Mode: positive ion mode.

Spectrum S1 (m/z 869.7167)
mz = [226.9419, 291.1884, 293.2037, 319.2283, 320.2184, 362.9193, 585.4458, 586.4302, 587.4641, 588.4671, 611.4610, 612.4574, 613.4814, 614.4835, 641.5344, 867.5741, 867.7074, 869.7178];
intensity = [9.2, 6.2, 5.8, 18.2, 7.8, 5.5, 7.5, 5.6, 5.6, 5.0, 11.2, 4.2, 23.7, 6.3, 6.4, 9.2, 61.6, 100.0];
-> Tentative composition C53H98NaO7+. This spectrum alone may not be enough to confirm it. RT 11.5 min.

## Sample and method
Source given for the study: animalia
Acquired on: maXis
Preparation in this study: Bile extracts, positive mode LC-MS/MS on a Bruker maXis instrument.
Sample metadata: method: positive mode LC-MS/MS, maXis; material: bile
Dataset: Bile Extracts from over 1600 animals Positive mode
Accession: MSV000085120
